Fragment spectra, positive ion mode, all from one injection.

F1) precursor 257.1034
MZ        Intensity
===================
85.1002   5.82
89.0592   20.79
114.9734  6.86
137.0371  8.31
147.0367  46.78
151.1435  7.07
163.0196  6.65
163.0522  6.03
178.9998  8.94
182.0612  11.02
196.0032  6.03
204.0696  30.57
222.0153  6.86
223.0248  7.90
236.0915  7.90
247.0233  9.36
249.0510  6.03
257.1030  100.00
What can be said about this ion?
Small ions: 89.0592 C4H9O2+, 85.1002 C6H13+. No formula scored well. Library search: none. RT 2.7 min.

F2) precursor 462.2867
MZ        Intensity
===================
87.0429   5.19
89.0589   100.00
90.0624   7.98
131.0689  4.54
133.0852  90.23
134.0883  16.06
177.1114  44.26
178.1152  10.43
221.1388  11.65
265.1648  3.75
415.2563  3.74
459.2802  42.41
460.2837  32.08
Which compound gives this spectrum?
Small ions: 89.0589 C4H9O2+, 87.0429 C4H7O2+. No formula scored well. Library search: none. RT 2.7 min.

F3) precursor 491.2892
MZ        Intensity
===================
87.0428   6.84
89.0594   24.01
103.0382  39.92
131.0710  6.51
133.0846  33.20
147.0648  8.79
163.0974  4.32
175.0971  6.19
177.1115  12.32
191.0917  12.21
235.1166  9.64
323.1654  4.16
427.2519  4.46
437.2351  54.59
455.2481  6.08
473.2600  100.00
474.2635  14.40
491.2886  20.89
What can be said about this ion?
Ion formula probably C28H44O5P+. This spectrum alone may not be enough to confirm it. RT 2.8 min.

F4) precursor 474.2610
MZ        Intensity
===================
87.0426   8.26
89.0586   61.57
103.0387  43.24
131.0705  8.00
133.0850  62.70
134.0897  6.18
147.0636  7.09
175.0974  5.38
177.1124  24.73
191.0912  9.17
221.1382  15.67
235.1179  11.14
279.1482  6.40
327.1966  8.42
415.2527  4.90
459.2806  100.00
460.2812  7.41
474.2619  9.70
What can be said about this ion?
Small ions: 131.0705 C6H11O3+, 103.0387 C4H7O3+, 89.0586 C4H9O2+. No formula scored well. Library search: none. RT 2.8 min.

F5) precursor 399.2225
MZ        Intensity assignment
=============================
89.0591   83.20     C4H9O2+
90.0626   9.30
95.0551   6.04
103.0789  5.19
131.0652  5.31
133.0860  100.00
133.1238  5.44
177.1118  26.20
178.1150  13.65
205.1097  16.31
221.1397  24.40
239.1488  4.83      C10H23O6+
249.1148  5.07
283.1710  8.33
327.2029  6.40
371.2267  67.63     C16H35O9+ loss of CO
372.2411  5.07
399.2177  19.81     precursor
Which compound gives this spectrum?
Ion C17H35O10+, likely [M+H]+ of C17H34O10; structure open. A better scan would help confirm this. (p = 0.79). RT 2.8 min.
Ranked candidates for C17H34O10 [M+H]+: O=C(O)CCOCCOCCOCCOCCOCCOCCOCCO 0.31; COC(=O)COCCOCCOCCOCCOCCOCCOCCO 0.04; something else 0.65

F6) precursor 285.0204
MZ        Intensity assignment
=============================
92.0478   16.70
93.0519   4.42
108.0452  14.27     C6H6NO+
156.0101  100.00
157.0150  5.76
285.0188  42.99     precursor
What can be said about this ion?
Tentatively Sulfaclozine, Nc1ccc(S(=O)(=O)Nc2cncc(Cl)n2)cc1 or a related isomer (C10H9ClN4O2S, [M+H]+). Class: Benzene and substituted derivatives. A better scan would help confirm this. (p = 0.60). RT 2.8 min.
Ranked candidates for C10H9ClN4O2S [M+H]+: Sulfachloropyridazine, Nc1ccc(S(=O)(=O)Nc2ccc(Cl)nn2)cc1 0.30; Sulfaclozine, Nc1ccc(S(=O)(=O)Nc2cncc(Cl)n2)cc1 0.30; something else 0.40

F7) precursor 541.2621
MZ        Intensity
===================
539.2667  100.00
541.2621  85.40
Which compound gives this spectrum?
Ion formula probably C22H46KO12+. This ion alone may not settle the call. RT 2.8 min.

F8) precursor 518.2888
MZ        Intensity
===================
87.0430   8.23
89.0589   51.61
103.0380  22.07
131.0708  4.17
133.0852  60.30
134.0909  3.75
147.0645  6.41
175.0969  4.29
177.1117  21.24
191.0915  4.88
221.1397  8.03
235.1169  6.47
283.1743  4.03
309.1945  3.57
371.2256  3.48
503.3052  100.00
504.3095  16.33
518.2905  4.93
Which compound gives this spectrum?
Small ions: 103.0380 C4H7O3+, 89.0589 C4H9O2+, 87.0430 C4H7O2+. No formula scored well. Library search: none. RT 2.9 min.

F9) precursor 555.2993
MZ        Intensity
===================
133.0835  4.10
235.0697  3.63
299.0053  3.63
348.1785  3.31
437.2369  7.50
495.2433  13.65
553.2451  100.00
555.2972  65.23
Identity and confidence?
Composition C23H48NaO13+; not identified further. This ion alone may not settle the call. RT 2.9 min.

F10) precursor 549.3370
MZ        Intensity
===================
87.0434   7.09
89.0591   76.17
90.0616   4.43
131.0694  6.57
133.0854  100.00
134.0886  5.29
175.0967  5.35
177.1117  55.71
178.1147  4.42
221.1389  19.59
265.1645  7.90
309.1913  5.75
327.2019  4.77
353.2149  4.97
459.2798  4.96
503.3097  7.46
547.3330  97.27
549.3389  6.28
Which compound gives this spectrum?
Small ions: 89.0591 C4H9O2+, 87.0434 C4H7O2+. No formula scored well. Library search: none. RT 2.9 min.

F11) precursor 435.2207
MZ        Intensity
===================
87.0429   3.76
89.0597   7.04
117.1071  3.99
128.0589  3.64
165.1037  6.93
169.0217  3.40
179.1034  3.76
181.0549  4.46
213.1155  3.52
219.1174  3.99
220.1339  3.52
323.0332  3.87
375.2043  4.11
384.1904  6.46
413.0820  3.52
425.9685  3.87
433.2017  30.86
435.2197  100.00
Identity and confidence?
Ion formula probably C18H36NaO10+. This ion alone may not settle the call. RT 3.0 min.

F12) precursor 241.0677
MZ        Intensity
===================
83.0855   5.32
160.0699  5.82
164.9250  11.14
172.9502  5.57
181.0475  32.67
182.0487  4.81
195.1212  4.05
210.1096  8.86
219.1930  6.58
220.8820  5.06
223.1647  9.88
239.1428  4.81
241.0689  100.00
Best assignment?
Composition C9H14NaO6+; not identified further. A better scan would help confirm this. RT 3.0 min.

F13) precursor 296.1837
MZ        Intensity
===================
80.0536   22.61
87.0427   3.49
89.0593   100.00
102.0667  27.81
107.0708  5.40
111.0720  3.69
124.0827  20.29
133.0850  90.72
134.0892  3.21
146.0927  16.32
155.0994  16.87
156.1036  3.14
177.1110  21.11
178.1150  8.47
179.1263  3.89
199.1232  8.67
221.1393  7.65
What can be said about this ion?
Small ions: 107.0708 C4H11O3+, 89.0593 C4H9O2+. Ranked ion formulas (unconfirmed): C16H26NO4+ (score 0.20, explains 56%). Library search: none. RT 3.0 min.

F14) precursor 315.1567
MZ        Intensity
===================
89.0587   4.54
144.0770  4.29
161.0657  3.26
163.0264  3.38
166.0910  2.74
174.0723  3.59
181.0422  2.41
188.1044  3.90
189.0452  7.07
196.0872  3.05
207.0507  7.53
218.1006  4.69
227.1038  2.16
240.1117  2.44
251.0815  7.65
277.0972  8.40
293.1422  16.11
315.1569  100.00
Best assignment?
Ion formula probably C19H23O4+. A better scan would help confirm this. RT 3.0 min.

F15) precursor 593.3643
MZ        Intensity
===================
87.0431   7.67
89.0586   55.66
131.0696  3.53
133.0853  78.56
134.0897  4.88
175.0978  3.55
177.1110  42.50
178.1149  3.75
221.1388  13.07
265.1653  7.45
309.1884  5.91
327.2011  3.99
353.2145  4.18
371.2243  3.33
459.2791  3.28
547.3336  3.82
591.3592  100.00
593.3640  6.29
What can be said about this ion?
Small ions: 89.0586 C4H9O2+, 87.0431 C4H7O2+. No formula scored well. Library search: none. RT 3.0 min.

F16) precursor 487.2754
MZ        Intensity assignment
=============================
89.0589   59.52     C4H9O2+
131.0696  13.87     C6H11O3+
133.0848  100.00
161.0796  14.55     C7H13O4+
177.1119  28.17
205.0831  7.50
205.1064  33.86     C9H17O5+
221.1346  19.32
233.0636  10.00
273.1832  7.28
291.0663  7.73
309.1954  10.91
348.6637  7.95
459.2847  36.35
460.2827  7.50
473.1925  7.95
478.2235  9.55
487.2751  22.73     precursor
Identity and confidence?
Ion formula probably C21H43O12+. A better scan would help confirm this. (p = 0.90). RT 3.0 min.
Ranked candidates for C21H42O12 [M+H]+: O=C(O)CCOCCOCCOCCOCCOCCOCCOCCOCCOCCO 0.16; COC(=O)COCCOCCOCCOCCOCCOCCOCCOCCOCCO 0.04; something else 0.80

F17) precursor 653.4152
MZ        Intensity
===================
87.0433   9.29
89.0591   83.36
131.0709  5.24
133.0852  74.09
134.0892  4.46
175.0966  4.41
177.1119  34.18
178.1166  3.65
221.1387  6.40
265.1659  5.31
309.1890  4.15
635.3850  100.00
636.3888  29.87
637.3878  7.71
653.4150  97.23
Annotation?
Small ions: 131.0709 C6H11O3+, 89.0591 C4H9O2+, 87.0433 C4H7O2+. No formula scored well. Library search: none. RT 3.1 min.

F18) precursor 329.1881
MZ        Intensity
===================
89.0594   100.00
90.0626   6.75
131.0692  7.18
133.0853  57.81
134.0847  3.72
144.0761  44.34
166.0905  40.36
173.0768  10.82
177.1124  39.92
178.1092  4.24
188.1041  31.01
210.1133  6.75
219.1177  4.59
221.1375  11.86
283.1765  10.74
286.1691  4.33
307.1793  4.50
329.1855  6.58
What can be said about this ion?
Small ions: 144.0761 C5H10N3O2+, 89.0594 C4H9O2+. No formula scored well. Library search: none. RT 3.1 min.

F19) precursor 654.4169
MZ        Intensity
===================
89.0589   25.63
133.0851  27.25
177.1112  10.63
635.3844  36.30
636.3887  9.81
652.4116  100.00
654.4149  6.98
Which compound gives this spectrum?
Likely HO-PEG14-OH, OCCOCCOCCOCCOCCOCCOCCOCCOCCOCCOCCOCCOCCOCCO (C28H58O15, [M+NH4]+). Class: Organooxygen compounds. The selected precursor is its M+2 isotope peak. (p = 0.72). RT 3.1 min.

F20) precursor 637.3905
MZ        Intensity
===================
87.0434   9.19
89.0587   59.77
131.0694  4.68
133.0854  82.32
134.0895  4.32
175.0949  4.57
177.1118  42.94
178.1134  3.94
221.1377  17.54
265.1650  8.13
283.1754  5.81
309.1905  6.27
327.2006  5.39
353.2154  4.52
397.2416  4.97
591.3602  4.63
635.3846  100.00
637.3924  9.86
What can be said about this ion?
Ion formula probably C28H59O15+. The selected precursor is its M+2 isotope peak. (p = 0.55). RT 3.1 min.

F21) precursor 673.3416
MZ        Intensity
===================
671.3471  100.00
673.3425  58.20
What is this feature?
Ion formula probably C28H58KO15+. This ion alone may not settle the call. Some main peaks are unassigned, so the spectrum may be mixed. RT 3.1 min.

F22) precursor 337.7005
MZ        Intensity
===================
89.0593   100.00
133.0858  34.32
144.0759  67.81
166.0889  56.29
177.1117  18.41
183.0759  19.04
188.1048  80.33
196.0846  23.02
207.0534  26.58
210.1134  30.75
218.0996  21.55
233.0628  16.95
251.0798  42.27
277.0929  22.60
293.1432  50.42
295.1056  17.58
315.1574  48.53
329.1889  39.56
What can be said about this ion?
Small ions: 89.0593 C4H9O2+. No formula scored well. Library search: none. RT 3.1 min.

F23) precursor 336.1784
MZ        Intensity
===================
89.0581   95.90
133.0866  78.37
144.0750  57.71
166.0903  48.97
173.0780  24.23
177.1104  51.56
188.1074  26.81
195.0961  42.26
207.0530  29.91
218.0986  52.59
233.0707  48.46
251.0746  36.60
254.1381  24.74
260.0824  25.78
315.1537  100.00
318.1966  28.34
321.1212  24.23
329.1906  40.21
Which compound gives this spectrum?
No formula scored well. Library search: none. RT 3.1 min.

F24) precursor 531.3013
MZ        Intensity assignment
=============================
89.0586   37.77     C4H9O2+
117.0550  10.84     C5H9O3+
133.0851  100.00
161.0801  10.28     C7H13O4+
177.1114  56.84
205.0213  9.72
205.1060  30.47     C9H17O5+
214.1153  7.10
221.1362  10.84
222.8856  8.41
249.1393  11.77
251.0779  14.21
265.1622  10.84
283.1718  11.96
353.2159  9.53      C16H33O8+
503.3085  20.37
504.3145  10.47
531.2974  29.91     precursor
Annotation?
Ion formula probably C23H47O13+. A better scan would help confirm this. (p = 0.90). RT 3.1 min.
Ranked candidates for C23H46O13 [M+H]+: O=C(O)CCOCCOCCOCCOCCOCCOCCOCCOCCOCCOCCO 0.25; COC(=O)COCCOCCOCCOCCOCCOCCOCCOCCOCCOCCO 0.06; CC(OCCOCCOCCOCCOCCOCCOCCOCCOCCOCCO)C(=O)O 0.05; something else 0.64

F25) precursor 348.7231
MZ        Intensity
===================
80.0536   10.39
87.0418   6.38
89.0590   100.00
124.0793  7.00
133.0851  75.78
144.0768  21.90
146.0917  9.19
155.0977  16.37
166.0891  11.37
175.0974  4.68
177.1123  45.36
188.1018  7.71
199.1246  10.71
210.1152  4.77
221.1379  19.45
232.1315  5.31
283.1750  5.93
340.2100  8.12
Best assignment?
Small ions: 146.0917 C5H12N3O2+, 89.0590 C4H9O2+. No formula scored well. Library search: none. RT 3.1 min.

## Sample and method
Species: Homo sapiens
Acquired on: maXis impact HD
Material: stool (fecal swab)
Extract: 90% ethanol-water
Method: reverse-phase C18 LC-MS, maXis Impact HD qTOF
Data set: American Gut Phase 1 - Metabolomics
